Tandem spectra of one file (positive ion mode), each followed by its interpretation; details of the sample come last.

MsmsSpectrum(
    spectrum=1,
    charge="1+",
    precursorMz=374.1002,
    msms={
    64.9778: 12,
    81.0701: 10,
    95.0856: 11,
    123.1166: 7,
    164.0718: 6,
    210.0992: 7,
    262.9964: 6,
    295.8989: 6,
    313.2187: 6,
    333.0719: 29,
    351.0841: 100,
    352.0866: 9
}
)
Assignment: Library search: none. Formula: undetermined. Low-mass fragments fit 123.1166 C9H15+, 95.0856 C7H11+, 81.0701 C6H9+. Elutes at 4.0 min.

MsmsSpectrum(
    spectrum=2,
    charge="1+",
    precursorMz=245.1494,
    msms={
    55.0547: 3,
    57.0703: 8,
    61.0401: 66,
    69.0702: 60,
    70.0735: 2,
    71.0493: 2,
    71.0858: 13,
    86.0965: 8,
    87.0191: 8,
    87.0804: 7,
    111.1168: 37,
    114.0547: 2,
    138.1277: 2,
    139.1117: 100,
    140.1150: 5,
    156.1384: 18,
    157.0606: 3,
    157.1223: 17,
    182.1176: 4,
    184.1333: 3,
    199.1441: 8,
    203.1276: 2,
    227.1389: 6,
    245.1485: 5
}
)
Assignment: [M+H]+ of C11H20N2O4; best candidate, uncertain: 2-(carbamoylcarbamoyl)-2-ethyl-3-methylhexanoic acid, CCCC(C)C(CC)(C(=O)O)C(=O)NC(N)=O. Class: Carboxylic acids and derivatives. Confidence 0.67. Elutes at 4.2 min.
Peak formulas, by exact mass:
245.1485: precursor
227.1389: C11H19N2O3+ loss of H2O
199.1441: C10H19N2O2+ loss of CH2O2
157.1223: C9H17O2+ loss of C2H4N2O2
156.1384: C9H18NO+ loss of C2H3NO3
139.1117: C9H15O+ loss of C2H6N2O3
111.1168: C8H15+ loss of C3H6N2O4
87.0804: C5H11O+ loss of C6H10N2O3
87.0191: C2H3N2O2+ loss of C9H18O2
86.0965: C5H12N+ loss of C6H9NO4
71.0858: C5H11+ loss of C6H10N2O4
69.0702: C5H9+ loss of C6H12N2O4
57.0703: C4H9+ loss of C7H12N2O4
Ranked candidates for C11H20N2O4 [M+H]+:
2-(carbamoylcarbamoyl)-2-ethyl-3-methylhexanoic acid, CCCC(C)C(CC)(C(=O)O)C(=O)NC(N)=O (0.67)
something else (0.33)

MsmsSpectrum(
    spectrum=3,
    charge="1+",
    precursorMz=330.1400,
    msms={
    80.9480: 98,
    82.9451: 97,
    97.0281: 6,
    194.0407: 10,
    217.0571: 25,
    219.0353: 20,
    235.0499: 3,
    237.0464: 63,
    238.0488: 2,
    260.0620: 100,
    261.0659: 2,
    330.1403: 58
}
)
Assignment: Tentative composition C12H20N5O6+. Another ion of the same compound would help confirm this. Some main peaks are unassigned, so the spectrum may be mixed. Elutes at 4.0 min.

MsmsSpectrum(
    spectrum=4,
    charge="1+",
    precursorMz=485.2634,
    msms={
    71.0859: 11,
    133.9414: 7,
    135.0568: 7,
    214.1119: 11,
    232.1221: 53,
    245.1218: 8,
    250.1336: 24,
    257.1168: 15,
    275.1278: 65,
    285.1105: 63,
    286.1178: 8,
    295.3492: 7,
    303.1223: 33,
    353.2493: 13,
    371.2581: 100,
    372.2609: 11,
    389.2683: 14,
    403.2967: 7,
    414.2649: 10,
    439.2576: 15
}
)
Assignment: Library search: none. Formula: undetermined. Precursor loses CH2O2 to 439.2576. Low-mass fragments fit 71.0859 C5H11+. Elutes at 4.2 min.

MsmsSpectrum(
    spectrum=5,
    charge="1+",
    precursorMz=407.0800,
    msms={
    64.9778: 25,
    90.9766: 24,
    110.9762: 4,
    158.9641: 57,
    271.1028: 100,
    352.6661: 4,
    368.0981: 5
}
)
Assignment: Reads as inorganic or metal-containing ion. Confidence 0.80. Elutes at 4.0 min.

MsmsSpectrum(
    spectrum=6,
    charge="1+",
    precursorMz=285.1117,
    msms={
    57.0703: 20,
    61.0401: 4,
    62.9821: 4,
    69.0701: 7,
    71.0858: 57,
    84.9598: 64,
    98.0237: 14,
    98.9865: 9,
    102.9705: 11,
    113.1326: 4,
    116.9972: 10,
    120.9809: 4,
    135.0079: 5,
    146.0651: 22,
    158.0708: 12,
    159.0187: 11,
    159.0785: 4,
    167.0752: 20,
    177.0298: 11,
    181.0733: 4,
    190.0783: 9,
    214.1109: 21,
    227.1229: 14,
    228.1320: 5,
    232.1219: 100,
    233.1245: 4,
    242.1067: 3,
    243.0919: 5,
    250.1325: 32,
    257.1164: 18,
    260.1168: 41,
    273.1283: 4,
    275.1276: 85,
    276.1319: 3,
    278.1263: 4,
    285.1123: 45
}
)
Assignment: Probably not a sample metabolite as such: calcium adduct ion, CaC11H21N2O4+. Confidence 0.53. Elutes at 4.2 min.

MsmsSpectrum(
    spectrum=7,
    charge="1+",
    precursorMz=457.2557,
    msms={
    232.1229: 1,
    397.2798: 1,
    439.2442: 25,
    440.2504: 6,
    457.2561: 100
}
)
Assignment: C25H38NaO6+; most likely C25H38O6 as [M+Na]+. No structure assigned. Confidence 0.80. Elutes at 4.2 min.
Peak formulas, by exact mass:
457.2561: precursor
439.2442: C25H36NaO5+ loss of H2O

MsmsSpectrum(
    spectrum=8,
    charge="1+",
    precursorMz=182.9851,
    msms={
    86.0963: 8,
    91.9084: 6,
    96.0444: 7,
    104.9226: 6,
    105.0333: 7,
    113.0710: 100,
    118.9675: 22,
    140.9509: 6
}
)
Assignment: Reads as inorganic or metal-containing ion. A better scan would help confirm this. Confidence 0.78. Elutes at 3.9 min.

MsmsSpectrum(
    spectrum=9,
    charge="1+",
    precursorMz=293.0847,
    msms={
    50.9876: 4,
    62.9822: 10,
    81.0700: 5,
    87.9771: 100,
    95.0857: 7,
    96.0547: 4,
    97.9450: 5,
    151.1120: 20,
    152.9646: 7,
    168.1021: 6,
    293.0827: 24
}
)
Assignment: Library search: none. Formula: undetermined. Low-mass fragments fit 151.1120 C10H15O+, 95.0857 C7H11+, 81.0700 C6H9+. Elutes at 4.0 min.

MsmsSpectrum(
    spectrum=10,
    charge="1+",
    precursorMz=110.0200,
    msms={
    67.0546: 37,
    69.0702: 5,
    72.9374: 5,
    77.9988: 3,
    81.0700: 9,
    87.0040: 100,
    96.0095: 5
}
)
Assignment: Probably not a sample metabolite as such: magnesium adduct ion, MgC2H4N3O+. A better scan would help confirm this. Confidence 0.90. Elutes at 3.7 min.

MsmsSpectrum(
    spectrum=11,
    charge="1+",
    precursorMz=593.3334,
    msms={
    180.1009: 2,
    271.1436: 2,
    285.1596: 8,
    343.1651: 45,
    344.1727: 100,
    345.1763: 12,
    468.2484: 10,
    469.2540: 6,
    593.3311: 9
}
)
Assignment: C33H45N4O6+; most likely C33H44N4O6 as [M+H]+. No structure assigned. Class: Tetrapyrroles and derivatives. Confidence 0.74. Elutes at 3.8 min.
Peak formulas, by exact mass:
593.3311: precursor
468.2484: C26H34N3O5+ loss of C7H11NO
344.1727: C19H24N2O4+•
343.1651: C19H23N2O4+
285.1596: C17H21N2O2+
Ranked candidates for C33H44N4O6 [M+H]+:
CCC1=C(C)C(Cc2[nH]c(C=C3N=C(CC4NC(=O)C(C)C4CC)C(C)=C3CCC(=O)O)c(CCC(=O)O)c2C)NC1=O (in silico) (0.16)
something else (0.84)

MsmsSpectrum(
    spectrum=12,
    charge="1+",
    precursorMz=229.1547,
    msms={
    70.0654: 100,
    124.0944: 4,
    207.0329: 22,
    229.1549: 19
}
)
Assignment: C11H21N2O3+; most likely C11H20N2O3 as [M+H]+. No structure assigned. Class: Carboxylic acids and derivatives. Confidence 0.84. Elutes at 3.7 min.
Peak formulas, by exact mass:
229.1549: precursor
70.0654: C4H8N+ loss of C7H13NO3
Ranked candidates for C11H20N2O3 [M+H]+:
Pro-ile, CCC(C)C(NC(=O)C1CCCN1)C(=O)O (0.23)
something else (0.77)

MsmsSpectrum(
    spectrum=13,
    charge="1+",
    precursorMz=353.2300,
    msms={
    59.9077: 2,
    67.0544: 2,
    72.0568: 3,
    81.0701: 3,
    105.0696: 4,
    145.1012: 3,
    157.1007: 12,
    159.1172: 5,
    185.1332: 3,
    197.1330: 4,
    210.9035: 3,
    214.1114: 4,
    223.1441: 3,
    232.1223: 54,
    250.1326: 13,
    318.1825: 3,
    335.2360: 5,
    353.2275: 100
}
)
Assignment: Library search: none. Formula: undetermined. Low-mass fragments fit 159.1172 C12H15+, 157.1007 C12H13+, 145.1012 C11H13+, 105.0696 C8H9+, 81.0701 C6H9+. Elutes at 4.2 min.

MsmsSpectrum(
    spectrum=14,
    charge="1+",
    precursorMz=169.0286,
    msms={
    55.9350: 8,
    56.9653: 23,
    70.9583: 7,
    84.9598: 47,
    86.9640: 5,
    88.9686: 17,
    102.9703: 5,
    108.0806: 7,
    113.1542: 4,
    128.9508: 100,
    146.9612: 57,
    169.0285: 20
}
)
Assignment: Reads as inorganic or metal-containing ion. Confidence 0.80. Elutes at 3.9 min.

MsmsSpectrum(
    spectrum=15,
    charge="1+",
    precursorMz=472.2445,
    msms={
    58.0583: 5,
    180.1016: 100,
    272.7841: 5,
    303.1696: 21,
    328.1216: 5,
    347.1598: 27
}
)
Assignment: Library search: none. Formula candidates: C25H34N3O6+ (74% of fragment height). Elutes at 3.8 min.

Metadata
Organism or sample type: Rattus
Mass spectrometer: Q Exactive
Preparation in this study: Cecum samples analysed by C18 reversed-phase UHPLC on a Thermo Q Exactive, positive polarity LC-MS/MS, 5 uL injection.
Material: cecum
Method: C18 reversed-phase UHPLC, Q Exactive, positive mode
Title: SEED - Rat Cecum
